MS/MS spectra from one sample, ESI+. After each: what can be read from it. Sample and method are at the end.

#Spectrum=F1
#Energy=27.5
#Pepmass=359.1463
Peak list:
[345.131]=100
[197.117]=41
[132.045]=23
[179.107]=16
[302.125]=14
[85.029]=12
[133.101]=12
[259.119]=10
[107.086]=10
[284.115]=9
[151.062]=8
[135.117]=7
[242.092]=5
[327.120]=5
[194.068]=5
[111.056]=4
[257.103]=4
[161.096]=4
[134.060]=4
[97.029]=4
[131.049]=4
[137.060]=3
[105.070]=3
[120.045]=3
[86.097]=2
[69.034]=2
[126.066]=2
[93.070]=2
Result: By mass alone: 133.101 C10H13+, 107.086 C8H11+, 85.029 C4H5O2+. Candidate ion formulas, none certain: C16H19N6O4+ 0.32.

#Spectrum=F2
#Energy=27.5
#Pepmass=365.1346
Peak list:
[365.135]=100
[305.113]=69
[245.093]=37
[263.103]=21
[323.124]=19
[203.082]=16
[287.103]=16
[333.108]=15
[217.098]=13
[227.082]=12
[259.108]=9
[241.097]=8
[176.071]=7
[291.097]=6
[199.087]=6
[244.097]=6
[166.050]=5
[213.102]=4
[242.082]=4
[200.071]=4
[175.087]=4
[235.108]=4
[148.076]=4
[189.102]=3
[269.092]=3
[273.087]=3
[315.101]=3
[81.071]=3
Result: Neutral losses: CH4O to 333.108, C2H2O to 323.124, C2H4O2 to 305.113, C6H10O5 to 203.082. Main product ions: 323.124 C15H19N2O6+, 305.113 C15H17N2O5+, 263.103 C13H15N2O4+, 245.093 C13H13N2O3+. Ion C17H21N2O7+, likely [M+H]+ of C17H20N2O7; structure open. Confidence 0.86.

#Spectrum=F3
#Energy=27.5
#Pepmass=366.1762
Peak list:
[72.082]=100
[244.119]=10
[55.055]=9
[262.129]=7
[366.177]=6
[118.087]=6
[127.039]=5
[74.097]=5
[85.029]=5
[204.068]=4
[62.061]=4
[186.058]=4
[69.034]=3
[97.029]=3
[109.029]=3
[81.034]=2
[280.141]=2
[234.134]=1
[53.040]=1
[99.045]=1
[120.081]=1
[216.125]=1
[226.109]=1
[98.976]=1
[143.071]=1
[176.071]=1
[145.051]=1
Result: Peaks explained: 244.119 C11H18NO5+, 72.082 C4H10N+, 55.055 C4H7+. Best ion formula, uncertain: C15H28NO9+. Confidence 0.82.

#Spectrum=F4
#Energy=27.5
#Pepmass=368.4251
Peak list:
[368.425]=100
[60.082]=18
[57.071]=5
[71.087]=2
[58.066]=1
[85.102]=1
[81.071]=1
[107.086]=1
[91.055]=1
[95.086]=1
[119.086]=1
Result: Main product ions: 85.102 C6H13+, 71.087 C5H11+, 60.082 C3H10N+, 58.066 C3H8N+, 57.071 C4H9+. [M]+ of C25H54N; probably docosyl(trimethyl)azanium, CCCCCCCCCCCCCCCCCCCCCC[N+](C)(C)C or a near isomer. Likely class: Organonitrogen compounds. Confidence 0.77.
Candidates for C25H54N [M]+, with the chance of each: docosyl(trimethyl)azanium, CCCCCCCCCCCCCCCCCCCCCC[N+](C)(C)C, p=0.77; something else, p=0.23

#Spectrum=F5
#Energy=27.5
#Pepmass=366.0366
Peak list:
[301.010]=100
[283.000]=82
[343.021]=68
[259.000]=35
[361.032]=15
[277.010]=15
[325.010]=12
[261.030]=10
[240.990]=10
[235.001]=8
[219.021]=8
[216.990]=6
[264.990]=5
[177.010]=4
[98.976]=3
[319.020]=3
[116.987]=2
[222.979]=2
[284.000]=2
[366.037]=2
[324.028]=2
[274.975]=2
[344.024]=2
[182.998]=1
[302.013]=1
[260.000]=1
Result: Reads as metal adduct ion. Confidence 0.53.

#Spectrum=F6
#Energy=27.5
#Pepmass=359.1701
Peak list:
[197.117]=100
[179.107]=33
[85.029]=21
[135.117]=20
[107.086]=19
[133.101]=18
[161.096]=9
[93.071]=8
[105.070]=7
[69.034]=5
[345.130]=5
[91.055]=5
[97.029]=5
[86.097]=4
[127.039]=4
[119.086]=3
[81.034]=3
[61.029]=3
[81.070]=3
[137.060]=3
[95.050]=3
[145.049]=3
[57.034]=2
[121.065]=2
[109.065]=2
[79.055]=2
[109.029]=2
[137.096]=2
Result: Neutral losses: C6H10O5 to 197.117, C6H12O6 to 179.107. Peaks explained: 197.117 C11H17O3+, 179.107 C11H15O2+, 135.117 C10H15+, 133.101 C10H13+, 107.086 C8H11+, 85.029 C4H5O2+. Tentatively CC1(C)CC(OC2OC(CO)C(O)C(O)C2O)CC2(C)OC(=O)C=C12 or a related isomer (C17H26O8, [M+H]+). Likely class: Organooxygen compounds. Confidence 0.60.
Candidates for C17H26O8 [M+H]+, with the chance of each: CC1(C)CC(OC2OC(CO)C(O)C(O)C2O)CC2(C)OC(=O)C=C12, p=0.60; something else, p=0.40

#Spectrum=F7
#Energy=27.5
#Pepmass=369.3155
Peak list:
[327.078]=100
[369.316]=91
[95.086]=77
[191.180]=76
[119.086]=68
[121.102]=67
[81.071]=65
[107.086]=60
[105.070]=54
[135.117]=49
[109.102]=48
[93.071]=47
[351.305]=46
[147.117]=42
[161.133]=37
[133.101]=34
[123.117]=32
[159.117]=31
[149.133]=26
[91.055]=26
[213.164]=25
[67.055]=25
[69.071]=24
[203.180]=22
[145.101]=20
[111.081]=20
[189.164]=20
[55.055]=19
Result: Neutral losses: H2O to 351.305. Fragments: 191.180 C14H23+, 95.086 C7H11+. Best ion formula, uncertain: C26H41O+. Confidence 0.55.
Candidates for C26H44O3 [M+H-2H2O]+, with the chance of each: CCC(=O)CCC(C)C1CCC2C3CC(O)C4CC(O)CCC4(C)C3CCC12C (in silico), p=0.08; CCC(=O)CCC(C)C1CCC2C3C(O)CC4CC(O)CCC4(C)C3CCC12C (in silico), p=0.03; something else, p=0.89

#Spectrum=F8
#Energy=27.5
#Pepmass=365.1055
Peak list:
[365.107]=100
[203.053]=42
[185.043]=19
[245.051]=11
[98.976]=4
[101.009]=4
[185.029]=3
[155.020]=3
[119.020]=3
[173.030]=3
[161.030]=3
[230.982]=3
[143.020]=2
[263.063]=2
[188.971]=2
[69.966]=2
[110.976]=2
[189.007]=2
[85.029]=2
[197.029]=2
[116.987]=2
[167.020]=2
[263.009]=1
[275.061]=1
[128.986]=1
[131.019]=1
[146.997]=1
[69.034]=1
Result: Neutral losses: C6H10O5 to 203.053, C6H12O6 to 185.043. Main product ions: 245.051 C6H13O10+, 203.053 C6H12NaO6+, 185.043 C6H10NaO5+, 185.029 C4H9O8+, 173.030 C3H9O8+, 155.020 C3H7O7+. Ion C12H22NaO11+, likely [M+Na]+ of C12H22O11; structure open. Confidence 0.85.

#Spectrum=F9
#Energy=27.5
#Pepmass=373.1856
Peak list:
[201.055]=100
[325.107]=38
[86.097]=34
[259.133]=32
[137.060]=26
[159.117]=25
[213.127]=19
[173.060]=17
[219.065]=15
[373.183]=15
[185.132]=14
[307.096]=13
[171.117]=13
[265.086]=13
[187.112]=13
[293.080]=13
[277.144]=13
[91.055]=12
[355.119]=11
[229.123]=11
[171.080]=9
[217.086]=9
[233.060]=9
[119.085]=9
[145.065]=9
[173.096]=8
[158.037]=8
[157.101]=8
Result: By mass alone: 171.117 C13H15+, 159.117 C12H15+, 86.097 C5H12N+.

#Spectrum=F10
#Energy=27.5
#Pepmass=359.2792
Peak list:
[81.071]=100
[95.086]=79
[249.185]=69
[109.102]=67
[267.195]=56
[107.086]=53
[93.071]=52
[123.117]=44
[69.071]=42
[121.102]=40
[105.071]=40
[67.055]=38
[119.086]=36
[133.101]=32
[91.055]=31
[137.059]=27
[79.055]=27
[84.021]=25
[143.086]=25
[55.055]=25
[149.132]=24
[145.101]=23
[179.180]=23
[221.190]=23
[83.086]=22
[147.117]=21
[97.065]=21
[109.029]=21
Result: Assigned ions: 109.102 C8H13+, 107.086 C8H11+, 95.086 C7H11+, 81.071 C6H9+. Ion C20H39O5+, likely [M+H]+ of C20H38O5; structure open. Likely class: Prenol lipids. Confidence 0.77.

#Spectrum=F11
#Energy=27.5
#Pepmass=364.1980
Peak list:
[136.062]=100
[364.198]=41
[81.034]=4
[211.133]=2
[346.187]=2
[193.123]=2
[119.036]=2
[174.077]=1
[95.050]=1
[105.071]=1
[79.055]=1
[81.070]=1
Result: Best ion formula, uncertain: C17H26N5O4+. Confidence 0.66.

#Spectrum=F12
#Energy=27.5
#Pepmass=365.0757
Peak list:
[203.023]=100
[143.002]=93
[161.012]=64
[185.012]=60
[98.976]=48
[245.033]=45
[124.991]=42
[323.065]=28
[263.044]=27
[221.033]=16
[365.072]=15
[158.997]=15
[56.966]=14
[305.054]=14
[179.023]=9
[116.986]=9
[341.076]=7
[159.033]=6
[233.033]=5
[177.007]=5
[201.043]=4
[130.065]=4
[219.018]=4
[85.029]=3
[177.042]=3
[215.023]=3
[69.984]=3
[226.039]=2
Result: Reads as calcium adduct ion (CaC12H21O10+). Confidence 0.75.

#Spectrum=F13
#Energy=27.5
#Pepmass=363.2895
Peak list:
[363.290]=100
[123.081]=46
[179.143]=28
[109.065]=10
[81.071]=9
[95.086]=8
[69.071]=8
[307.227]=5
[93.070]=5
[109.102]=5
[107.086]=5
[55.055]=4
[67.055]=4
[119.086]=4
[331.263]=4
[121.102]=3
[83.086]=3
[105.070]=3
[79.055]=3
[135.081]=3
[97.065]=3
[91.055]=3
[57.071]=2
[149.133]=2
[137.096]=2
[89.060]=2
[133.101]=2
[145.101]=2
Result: Neutral losses: C4H8 to 307.227. Fragment formulas: 179.143 C12H19O+, 123.081 C8H11O+, 109.065 C7H9O+, 95.086 C7H11+, 81.071 C6H9+, 69.071 C5H9+. Tentatively methyl 11-(3,4-dimethyl-5-pentylfuran-2-yl)undec-10-enoate, CCCCCc1oc(C=CCCCCCCCCC(=O)OC)c(C)c1C or a related isomer (C23H38O3, [M+H]+). Likely class: Fatty Acyls. Confidence 0.56.
Candidates for C23H38O3 [M+H]+, with the chance of each: methyl 11-(3,4-dimethyl-5-pentylfuran-2-yl)undec-10-enoate, CCCCCc1oc(C=CCCCCCCCCC(=O)OC)c(C)c1C, p=0.56; something else, p=0.44

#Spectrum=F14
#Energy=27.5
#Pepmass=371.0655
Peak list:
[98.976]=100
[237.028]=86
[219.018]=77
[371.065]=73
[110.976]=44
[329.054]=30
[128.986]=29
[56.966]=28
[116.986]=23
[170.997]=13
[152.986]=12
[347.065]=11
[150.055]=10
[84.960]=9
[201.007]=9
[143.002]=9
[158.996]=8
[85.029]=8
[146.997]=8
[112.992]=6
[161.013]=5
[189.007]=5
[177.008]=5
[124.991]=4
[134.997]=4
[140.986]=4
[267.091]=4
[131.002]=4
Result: By mass alone: 150.055 C8H8NO2+, 85.029 C4H5O2+.

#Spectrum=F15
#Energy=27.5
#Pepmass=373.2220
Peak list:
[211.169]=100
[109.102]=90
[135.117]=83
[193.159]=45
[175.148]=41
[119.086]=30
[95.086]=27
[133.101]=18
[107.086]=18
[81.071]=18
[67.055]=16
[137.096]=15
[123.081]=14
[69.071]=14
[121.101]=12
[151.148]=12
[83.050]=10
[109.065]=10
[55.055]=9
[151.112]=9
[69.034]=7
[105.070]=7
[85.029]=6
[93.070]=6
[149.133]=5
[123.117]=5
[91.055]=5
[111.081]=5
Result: Neutral losses: C6H10O5 to 211.169, C6H12O6 to 193.159. Fragment formulas: 211.169 C13H23O2+, 109.102 C8H13+. Ion C19H33O7+, likely [M+H]+ of C19H32O7; structure open. Likely class: Fatty Acyls. Confidence 0.97.
Candidates for C19H32O7 [M+H]+, with the chance of each: CC1=CC(=O)CC(C)(C)C1CCC(C)OC1OC(CO)C(O)C(O)C1O, p=0.12; something else, p=0.88

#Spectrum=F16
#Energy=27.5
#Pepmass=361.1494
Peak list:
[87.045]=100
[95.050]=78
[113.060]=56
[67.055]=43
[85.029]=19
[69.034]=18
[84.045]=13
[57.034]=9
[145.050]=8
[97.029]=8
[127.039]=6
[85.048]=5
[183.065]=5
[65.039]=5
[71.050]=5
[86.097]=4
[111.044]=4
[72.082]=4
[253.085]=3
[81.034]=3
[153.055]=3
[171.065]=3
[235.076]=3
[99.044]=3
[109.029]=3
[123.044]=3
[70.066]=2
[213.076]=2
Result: Fragments: 113.060 C6H9O2+, 95.050 C6H7O+, 87.045 C4H7O2+, 85.029 C4H5O2+, 69.034 C4H5O+, 67.055 C5H7+. Ion C16H25O9+, likely [M+H]+ of C16H24O9; structure open. Confidence 0.72.

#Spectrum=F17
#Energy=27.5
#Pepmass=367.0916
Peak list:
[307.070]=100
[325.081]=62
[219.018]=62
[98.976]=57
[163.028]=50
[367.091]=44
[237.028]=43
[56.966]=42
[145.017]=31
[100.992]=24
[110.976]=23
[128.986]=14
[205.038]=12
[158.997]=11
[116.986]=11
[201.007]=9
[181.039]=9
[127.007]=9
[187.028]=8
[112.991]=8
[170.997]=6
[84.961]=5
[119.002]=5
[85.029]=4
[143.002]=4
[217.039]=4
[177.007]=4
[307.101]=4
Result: Reads as calcium adduct ion (CaC12H23O10+). Confidence 0.58.

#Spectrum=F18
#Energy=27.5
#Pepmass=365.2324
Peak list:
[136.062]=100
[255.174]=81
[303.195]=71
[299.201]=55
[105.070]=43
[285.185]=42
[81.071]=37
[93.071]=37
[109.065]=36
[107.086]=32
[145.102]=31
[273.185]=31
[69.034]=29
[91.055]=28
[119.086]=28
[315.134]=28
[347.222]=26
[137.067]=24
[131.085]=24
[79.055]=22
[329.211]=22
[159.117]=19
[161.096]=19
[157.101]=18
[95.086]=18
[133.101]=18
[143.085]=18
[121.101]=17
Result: Neutral losses: H2O to 347.222. Fragment formulas: 303.195 C19H27O3+, 255.174 C18H23O+. Ion C21H33O5+, likely [M+H]+ of C21H32O5; structure open. Confidence 0.78.
Candidates for C21H32O5 [M+H]+, with the chance of each: Tetrahydrocortisone, CC12CCC(O)CC1CCC1C2C(=O)CC2(C)C1CCC2(O)C(=O)CO, p=0.12; 3a,11b,21-Trihydroxy-20-oxo-5b-pregnan-18-al, CC12CCC(O)CC1CCC1C2C(O)CC2(C=O)C(C(=O)CO)CCC12, p=0.06; something else, p=0.82

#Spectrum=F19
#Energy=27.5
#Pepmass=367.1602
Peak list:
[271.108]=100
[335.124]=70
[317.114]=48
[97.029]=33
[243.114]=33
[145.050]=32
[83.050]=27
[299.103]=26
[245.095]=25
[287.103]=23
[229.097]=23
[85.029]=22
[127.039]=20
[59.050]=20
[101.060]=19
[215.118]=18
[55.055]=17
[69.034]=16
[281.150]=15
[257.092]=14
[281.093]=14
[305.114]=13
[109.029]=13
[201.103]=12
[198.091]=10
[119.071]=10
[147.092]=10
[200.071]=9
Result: Assigned ions: 145.050 C6H9O4+, 127.039 C6H7O3+, 97.029 C5H5O2+, 85.029 C4H5O2+, 83.050 C5H7O+, 59.050 C3H7O+. Best ion formula, uncertain: C15H27O10+. Some main peaks are unassigned, so the spectrum may be mixed.

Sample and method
Species named by the depositors: Melia azedarach
Acquired on: Q Exactive
Project: Reference metabolome of Melia azedarach, several tissues, redundant spectra removed
